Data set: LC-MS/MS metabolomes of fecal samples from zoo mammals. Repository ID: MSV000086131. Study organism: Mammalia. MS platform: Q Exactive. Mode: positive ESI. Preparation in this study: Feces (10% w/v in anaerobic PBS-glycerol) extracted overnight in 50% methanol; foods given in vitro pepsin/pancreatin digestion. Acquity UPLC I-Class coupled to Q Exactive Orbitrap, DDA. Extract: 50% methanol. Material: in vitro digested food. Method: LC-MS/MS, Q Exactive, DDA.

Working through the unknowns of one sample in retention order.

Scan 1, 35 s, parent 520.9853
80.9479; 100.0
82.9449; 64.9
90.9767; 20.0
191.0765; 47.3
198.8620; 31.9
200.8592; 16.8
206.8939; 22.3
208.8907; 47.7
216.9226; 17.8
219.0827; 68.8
Likely inorganic or metal-containing ion. Estimated probability 0.65.

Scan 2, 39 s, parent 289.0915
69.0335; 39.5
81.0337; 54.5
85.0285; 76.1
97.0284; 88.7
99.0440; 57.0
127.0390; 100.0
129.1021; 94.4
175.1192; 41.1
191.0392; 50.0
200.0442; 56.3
Losses from the precursor: C6H10O5 to 127.0390. Fragments with one fitting formula: 127.0390 C6H7O3+, 99.0440 C5H7O2+, 97.0284 C5H5O2+, 85.0285 C4H5O2+, 81.0337 C5H5O+, 69.0335 C4H5O+.

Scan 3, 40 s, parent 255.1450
70.0652; 6.1 (C4H8N+)
72.0808; 10.3 (C4H10N+)
84.0809; 4.4 (C5H10N+)
110.0713; 69.3 (C5H8N3+)
126.1025; 4.7 (C6H12N3+)
156.0768; 100.0 (C6H10N3O2+ (loss of C5H9NO))
166.0612; 6.6 (C7H8N3O2+ (loss of C4H11NO))
209.1395; 9.7 (C10H17N4O+ (loss of CH2O2))
237.1348; 11.3 (C11H17N4O2+ (loss of H2O))
255.1447; 11.8 (C11H19N4O3+ precursor)
Likely valylhistidine, CC(C)C(N)C(=O)NC(Cc1cnc[nH]1)C(=O)O or a close isomer (C11H18N4O3, [M+H]+). Class: Carboxylic acids and derivatives. Estimated probability 0.71.
Structure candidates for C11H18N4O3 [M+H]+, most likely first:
  valylhistidine, CC(C)C(N)C(=O)NC(Cc1cnc[nH]1)C(=O)O, p=0.71
  not listed, p=0.29

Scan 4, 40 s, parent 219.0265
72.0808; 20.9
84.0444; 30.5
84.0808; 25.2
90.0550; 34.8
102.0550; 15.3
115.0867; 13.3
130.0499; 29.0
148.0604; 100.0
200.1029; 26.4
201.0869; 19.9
Fragments with one fitting formula: 130.0499 C5H8NO3+, 102.0550 C4H8NO2+, 90.0550 C3H8NO2+, 84.0444 C4H6NO+.

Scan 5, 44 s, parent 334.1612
72.0808; 26.5 (C4H10N+)
86.0964; 13.7 (C5H12N+)
87.0553; 4.6 (C3H7N2O+)
114.0913; 4.4 (C6H12NO+)
130.0499; 7.5 (C5H8NO3+)
148.0603; 18.2 (C5H10NO4+)
159.1128; 100.0 (C7H15N2O2+)
173.1285; 9.2 (C8H17N2O2+)
187.1077; 13.2 (C8H15N2O3+)
217.0816; 5.0 (C8H13N2O5+)
Tentatively Ser-Val-Glu, CC(C)C(NC(=O)C(N)CO)C(=O)NC(CCC(=O)O)C(=O)O or a related isomer (C13H23N3O7, [M+H]+). Class: Polypeptides. Estimated probability 0.55.
Structure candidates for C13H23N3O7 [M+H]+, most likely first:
  Ser-Val-Glu, CC(C)C(NC(=O)C(N)CO)C(=O)NC(CCC(=O)O)C(=O)O, p=0.55
  Val-Ser-Glu, CC(C)C(N)C(=O)NC(CO)C(=O)NC(CCC(=O)O)C(=O)O, p=0.03
  not listed, p=0.42

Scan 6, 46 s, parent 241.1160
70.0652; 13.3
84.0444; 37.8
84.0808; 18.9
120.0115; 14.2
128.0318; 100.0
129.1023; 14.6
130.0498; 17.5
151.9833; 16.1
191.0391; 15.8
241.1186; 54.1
Fragments with one fitting formula: 130.0498 C5H8NO3+, 129.1023 C6H13N2O+, 84.0808 C5H10N+, 84.0444 C4H6NO+, 70.0652 C4H8N+. Ranked ion formulas (unconfirmed): C9H18N2NaO4+ (58% of fragment height).

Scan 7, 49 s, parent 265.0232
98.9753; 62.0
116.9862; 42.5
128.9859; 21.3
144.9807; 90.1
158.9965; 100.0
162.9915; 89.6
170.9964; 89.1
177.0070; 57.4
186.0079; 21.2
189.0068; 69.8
Likely calcium adduct ion: CaC7H13O8+. Estimated probability 0.97.

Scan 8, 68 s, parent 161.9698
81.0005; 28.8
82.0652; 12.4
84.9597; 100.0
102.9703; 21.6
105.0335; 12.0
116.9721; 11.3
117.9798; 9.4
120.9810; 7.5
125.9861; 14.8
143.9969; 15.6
Likely inorganic or metal-containing ion. Estimated probability 0.80.
